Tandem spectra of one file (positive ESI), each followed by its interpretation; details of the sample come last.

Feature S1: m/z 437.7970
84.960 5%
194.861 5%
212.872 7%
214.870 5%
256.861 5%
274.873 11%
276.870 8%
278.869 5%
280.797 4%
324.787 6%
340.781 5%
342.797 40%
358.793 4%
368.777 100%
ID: Reads as inorganic or metal-containing ion. Confidence 0.65. Observed at 0.9 min.

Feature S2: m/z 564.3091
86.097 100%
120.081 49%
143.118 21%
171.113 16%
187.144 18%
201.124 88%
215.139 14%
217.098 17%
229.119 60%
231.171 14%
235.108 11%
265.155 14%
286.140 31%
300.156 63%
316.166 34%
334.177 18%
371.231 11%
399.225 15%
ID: Tentative composition C28H48NNaO7P+. This spectrum alone may not be enough to confirm it. Observed at 5.1 min.

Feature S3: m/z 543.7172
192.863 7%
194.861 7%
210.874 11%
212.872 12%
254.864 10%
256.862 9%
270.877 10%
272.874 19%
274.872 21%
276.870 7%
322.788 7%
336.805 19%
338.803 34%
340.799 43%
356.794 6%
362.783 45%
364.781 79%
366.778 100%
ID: Reads as inorganic or metal-containing ion. Confidence 0.65. Observed at 0.8 min.

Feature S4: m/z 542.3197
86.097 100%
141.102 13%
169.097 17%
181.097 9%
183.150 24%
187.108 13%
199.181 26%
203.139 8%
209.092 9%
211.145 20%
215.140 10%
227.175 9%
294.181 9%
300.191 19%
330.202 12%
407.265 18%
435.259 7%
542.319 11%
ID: C25H44N5O8+; most likely C25H43N5O8 as [M+H]+. No structure assigned. Confidence 0.77. Observed at 4.3 min.
Assigned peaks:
  86.097 = C5H12N+
  141.102 = C7H13N2O+
  169.097 = C8H13N2O2+
  181.097 = C9H13N2O2+
  183.150 = C10H19N2O+
  187.108 = C8H15N2O3+
  199.181 = C11H23N2O+
  203.139 = C9H19N2O3+
  209.092 = C10H13N2O3+
  211.145 = C11H19N2O2+
  215.140 = C10H19N2O3+
  227.175 = C12H23N2O2+
  294.181 = C15H24N3O3+
  300.191 = C14H26N3O4+
  330.202 = C15H28N3O5+
  435.259 = C22H35N4O5+ (loss of C3H9NO3)
  542.319 = precursor

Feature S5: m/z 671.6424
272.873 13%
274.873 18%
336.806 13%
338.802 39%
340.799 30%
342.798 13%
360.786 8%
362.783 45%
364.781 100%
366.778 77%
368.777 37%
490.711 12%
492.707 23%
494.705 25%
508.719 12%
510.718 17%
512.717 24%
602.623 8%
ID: Reads as inorganic or metal-containing ion. Confidence 0.80. Observed at 0.9 min.

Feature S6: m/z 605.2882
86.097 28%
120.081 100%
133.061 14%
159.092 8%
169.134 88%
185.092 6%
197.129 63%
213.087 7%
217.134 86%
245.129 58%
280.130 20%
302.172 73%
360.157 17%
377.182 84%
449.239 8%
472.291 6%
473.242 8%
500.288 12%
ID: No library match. Formula: undetermined. Fragments with one fitting formula: 169.134 C9H17N2O+, 159.092 C10H11N2+, 120.081 C8H10N+, 86.097 C5H12N+. Commonly read as 120.081 (phenylalanine immonium), 86.097 (leucine or isoleucine immonium), though other structures fit. Observed at 4.5 min.

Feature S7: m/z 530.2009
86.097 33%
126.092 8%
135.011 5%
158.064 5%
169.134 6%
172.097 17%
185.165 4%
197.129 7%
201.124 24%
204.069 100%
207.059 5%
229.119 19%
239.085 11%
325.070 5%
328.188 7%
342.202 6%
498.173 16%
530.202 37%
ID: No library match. Formula: undetermined. Losses from the precursor: CH4O to 498.173. Fragments with one fitting formula: 172.097 C8H14NO3+, 169.134 C9H17N2O+, 126.092 C7H12NO+, 86.097 C5H12N+. Commonly read as 86.097 (leucine or isoleucine immonium), though other structures fit. Observed at 4.6 min.

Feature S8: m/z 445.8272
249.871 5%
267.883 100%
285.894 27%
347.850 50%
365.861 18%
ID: Reads as inorganic or metal-containing ion. Confidence 0.80. Observed at 1.1 min.

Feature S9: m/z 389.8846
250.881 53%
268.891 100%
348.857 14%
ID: Reads as inorganic or metal-containing ion. Confidence 0.65. Observed at 1.1 min.

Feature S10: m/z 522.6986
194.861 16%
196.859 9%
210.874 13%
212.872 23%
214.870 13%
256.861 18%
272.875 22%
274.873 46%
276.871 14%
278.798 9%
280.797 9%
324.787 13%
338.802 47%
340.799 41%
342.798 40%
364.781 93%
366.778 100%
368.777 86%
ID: Reads as inorganic or metal-containing ion. Confidence 0.80. Observed at 0.9 min.

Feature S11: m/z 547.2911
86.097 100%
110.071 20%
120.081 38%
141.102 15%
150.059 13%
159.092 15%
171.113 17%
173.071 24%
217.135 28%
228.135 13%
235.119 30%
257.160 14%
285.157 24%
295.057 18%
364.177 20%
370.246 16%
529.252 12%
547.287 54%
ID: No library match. Formula: undetermined. Fragments with one fitting formula: 171.113 C8H15N2O2+, 159.092 C10H11N2+, 141.102 C7H13N2O+, 120.081 C8H10N+, 110.071 C5H8N3+, 86.097 C5H12N+. Commonly read as 159.092 (tryptophan immonium), 120.081 (phenylalanine immonium), 110.071 (histidine immonium), though other structures fit. Observed at 4.3 min.

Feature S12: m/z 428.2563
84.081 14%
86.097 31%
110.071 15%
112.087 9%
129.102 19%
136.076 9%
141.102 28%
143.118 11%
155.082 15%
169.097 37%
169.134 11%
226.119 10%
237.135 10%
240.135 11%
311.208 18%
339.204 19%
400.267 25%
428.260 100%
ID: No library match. Formula: undetermined. Fragments with one fitting formula: 169.097 C8H13N2O2+, 155.082 C7H11N2O2+, 143.118 C7H15N2O+, 141.102 C7H13N2O+, 136.076 C8H10NO+, 129.102 C6H13N2O+, 112.087 C5H10N3+, 110.071 C5H8N3+, 86.097 C5H12N+, 84.081 C5H10N+. Commonly read as 136.076 (tyrosine immonium), 110.071 (histidine immonium), 86.097 (leucine or isoleucine immonium), though other structures fit. Observed at 1.0 min.

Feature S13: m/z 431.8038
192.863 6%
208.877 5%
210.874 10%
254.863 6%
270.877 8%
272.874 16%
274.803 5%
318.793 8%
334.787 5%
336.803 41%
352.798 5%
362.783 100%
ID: Reads as inorganic or metal-containing ion. Confidence 0.80. Observed at 0.9 min.

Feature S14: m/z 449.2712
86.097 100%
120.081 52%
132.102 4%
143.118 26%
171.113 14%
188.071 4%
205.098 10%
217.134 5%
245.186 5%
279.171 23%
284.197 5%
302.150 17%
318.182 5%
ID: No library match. Formula: undetermined. Fragments with one fitting formula: 171.113 C8H15N2O2+, 143.118 C7H15N2O+, 120.081 C8H10N+, 86.097 C5H12N+. Commonly read as 120.081 (phenylalanine immonium), 86.097 (leucine or isoleucine immonium), though other structures fit. Observed at 5.1 min.

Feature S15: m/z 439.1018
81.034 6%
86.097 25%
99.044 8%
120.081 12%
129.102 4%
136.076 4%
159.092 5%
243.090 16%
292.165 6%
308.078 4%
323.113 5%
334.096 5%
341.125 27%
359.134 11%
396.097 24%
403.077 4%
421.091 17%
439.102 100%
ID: C17H20N4O8P+; most likely C17H19N4O8P as [M+H]+. No structure assigned. Class: Pteridines and derivatives. Confidence 0.88. Observed at 4.7 min.
Assigned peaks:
  81.034 = C5H5O+
  86.097 = C5H12N+
  99.044 = C5H7O2+
  120.081 = C8H10N+
  129.102 = C6H13N2O+
  136.076 = C8H10NO+
  159.092 = C10H11N2+
  243.090 = C10H16N2O3P+ (loss of C7H4N2O5)
  334.096 = C15H17N3O4P+ (loss of C2H3NO4)
  341.125 = C17H17N4O4+ (loss of H3PO4)
  359.134 = C17H19N4O5+ (loss of HPO3)
  396.097 = C16H19N3O7P+ (loss of HNCO)
  421.091 = C17H18N4O7P+ (loss of H2O)
  439.102 = precursor
Structure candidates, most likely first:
  Cc1cc2nc3c(O)nc(=O)nc-3n(CC(O)C(O)C3COP(=O)(O)O3)c2cc1C as [M+H]+ 0.16
  flavin mononucleotide, Cc1cc2nc3c(O)nc(=O)nc-3n(CC(O)C(O)C(O)COP(=O)(O)O)c2cc1C as [M+H-H2O]+ 0.04
  something else 0.80

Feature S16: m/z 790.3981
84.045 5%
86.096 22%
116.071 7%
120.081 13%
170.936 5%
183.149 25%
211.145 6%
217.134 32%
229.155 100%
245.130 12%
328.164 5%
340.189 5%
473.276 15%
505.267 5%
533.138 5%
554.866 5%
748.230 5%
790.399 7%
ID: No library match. Formula: undetermined. Fragments with one fitting formula: 120.081 C8H10N+, 116.071 C5H10NO2+, 86.096 C5H12N+. Commonly read as 86.096 (leucine or isoleucine immonium), though other structures fit. Observed at 5.1 min.

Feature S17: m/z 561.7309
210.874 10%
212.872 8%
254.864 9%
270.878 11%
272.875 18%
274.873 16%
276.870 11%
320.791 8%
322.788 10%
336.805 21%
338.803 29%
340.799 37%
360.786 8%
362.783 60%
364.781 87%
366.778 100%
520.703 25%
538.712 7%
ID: Reads as inorganic or metal-containing ion. Confidence 0.65. Observed at 0.9 min.

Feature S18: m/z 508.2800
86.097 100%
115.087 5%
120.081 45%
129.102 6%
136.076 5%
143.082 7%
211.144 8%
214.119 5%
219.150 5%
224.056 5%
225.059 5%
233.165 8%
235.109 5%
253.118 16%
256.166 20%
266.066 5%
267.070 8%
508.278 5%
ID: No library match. Formula: undetermined. Fragments with one fitting formula: 143.082 C6H11N2O2+, 120.081 C8H10N+, 115.087 C5H11N2O+, 86.097 C5H12N+. Commonly read as 120.081 (phenylalanine immonium), 86.097 (leucine or isoleucine immonium), though other structures fit. Observed at 4.3 min.

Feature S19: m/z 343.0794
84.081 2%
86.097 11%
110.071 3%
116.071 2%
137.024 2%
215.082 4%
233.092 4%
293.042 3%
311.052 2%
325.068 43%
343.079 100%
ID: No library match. Formula: undetermined. Losses from the precursor: H2O to 325.068. Fragments with one fitting formula: 110.071 C5H8N3+, 86.097 C5H12N+. Commonly read as 86.097 (leucine or isoleucine immonium), though other structures fit. Observed at 3.7 min.

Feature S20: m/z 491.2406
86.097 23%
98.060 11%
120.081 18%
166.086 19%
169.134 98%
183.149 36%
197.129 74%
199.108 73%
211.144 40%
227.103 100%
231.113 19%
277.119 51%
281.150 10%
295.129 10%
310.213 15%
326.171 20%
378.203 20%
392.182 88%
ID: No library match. Formula: undetermined. Fragments with one fitting formula: 169.134 C9H17N2O+, 120.081 C8H10N+, 98.060 C5H8NO+, 86.097 C5H12N+. Commonly read as 120.081 (phenylalanine immonium), 86.097 (leucine or isoleucine immonium), though other structures fit. Observed at 4.4 min.

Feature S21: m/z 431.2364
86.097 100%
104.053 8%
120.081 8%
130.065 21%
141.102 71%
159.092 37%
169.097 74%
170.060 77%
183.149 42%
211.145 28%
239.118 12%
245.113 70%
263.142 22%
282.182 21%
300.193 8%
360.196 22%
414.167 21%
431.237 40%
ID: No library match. Formula: undetermined. Fragments with one fitting formula: 169.097 C8H13N2O2+, 159.092 C10H11N2+, 141.102 C7H13N2O+, 130.065 C9H8N+, 120.081 C8H10N+, 86.097 C5H12N+. Commonly read as 159.092 (tryptophan immonium), 130.065 (indole methylene), 86.097 (leucine or isoleucine immonium), though other structures fit. Observed at 4.0 min.

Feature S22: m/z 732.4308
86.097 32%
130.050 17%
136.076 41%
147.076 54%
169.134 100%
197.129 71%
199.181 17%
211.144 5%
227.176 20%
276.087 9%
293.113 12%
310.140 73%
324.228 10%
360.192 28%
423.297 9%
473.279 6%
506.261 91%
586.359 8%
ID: C36H58N7O9+; most likely C36H57N7O9 as [M+H]+. No structure assigned. Confidence 0.79. Observed at 4.5 min.
Assigned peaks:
  86.097 = C5H12N+
  130.050 = C5H8NO3+
  136.076 = C8H10NO+
  147.076 = C5H11N2O3+
  169.134 = C9H17N2O+
  197.129 = C10H17N2O2+
  199.181 = C11H23N2O+
  211.144 = C11H19N2O2+
  227.176 = C12H23N2O2+
  293.113 = C14H17N2O5+
  310.140 = C14H20N3O5+
  324.228 = C17H30N3O3+
  360.192 = C19H26N3O4+
  506.261 = C24H36N5O7+

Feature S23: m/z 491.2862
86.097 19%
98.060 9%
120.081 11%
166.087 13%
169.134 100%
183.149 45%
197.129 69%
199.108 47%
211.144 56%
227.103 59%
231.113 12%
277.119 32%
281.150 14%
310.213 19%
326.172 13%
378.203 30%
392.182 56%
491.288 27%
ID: C25H39N4O6+; most likely C25H38N4O6 as [M+H]+. No structure assigned. Confidence 0.83. Observed at 4.4 min.
Assigned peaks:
  86.097 = C5H12N+
  98.060 = C5H8NO+
  120.081 = C8H10N+
  166.087 = C9H12NO2+
  169.134 = C9H17N2O+
  183.149 = C10H19N2O+
  197.129 = C10H17N2O2+
  199.108 = C9H15N2O3+
  211.144 = C11H19N2O2+
  227.103 = C10H15N2O4+
  231.113 = C13H15N2O2+
  277.119 = C14H17N2O4+
  281.150 = C14H21N2O4+
  310.213 = C16H28N3O3+ (loss of C9H11NO3)
  326.172 = C15H24N3O5+ (loss of C10H15NO)
  378.203 = C19H28N3O5+ (loss of C6H11NO)
  392.182 = C19H26N3O6+ (loss of C6H13N)
  491.288 = precursor

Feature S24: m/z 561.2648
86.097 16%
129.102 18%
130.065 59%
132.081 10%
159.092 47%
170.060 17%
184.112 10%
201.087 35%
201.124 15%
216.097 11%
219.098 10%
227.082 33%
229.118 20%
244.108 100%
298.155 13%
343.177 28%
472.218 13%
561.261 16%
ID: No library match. Formula candidates: C24H38N6NaO8+, score 0.15. Fragments with one fitting formula: 159.092 C10H11N2+, 132.081 C9H10N+, 130.065 C9H8N+, 129.102 C6H13N2O+, 86.097 C5H12N+. Commonly read as 159.092 (tryptophan immonium), 130.065 (indole methylene), 86.097 (leucine or isoleucine immonium), though other structures fit. Observed at 4.4 min.

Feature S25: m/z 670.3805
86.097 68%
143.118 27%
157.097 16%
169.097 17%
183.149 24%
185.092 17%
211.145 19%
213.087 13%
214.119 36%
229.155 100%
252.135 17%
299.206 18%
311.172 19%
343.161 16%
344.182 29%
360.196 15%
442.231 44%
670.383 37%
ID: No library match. Formula: undetermined. Fragments with one fitting formula: 169.097 C8H13N2O2+, 157.097 C7H13N2O2+, 143.118 C7H15N2O+, 86.097 C5H12N+. Commonly read as 86.097 (leucine or isoleucine immonium), though other structures fit. Observed at 4.7 min.

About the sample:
Sample origin: Escherichia coli
Acquired on: Q Exactive
Preparation in this study: Culture extracts and standards analysed by LC-MS on a Q Exactive, native mode or chelomics mode with post-column metal (Fe, Cu, Zn) addition.
Study design: Benchmarking of a chelomics approach (post-column metal infusion to detect metal-binding compounds) against native metabolomics. Tested on E. coli Nissle culture extracts with domoic acid and on purified siderophore and domoic acid standards.
Sample metadata: material: culture extract; strain: Nissle; treatment: domoic acid; method: chelomics with zinc
Dataset: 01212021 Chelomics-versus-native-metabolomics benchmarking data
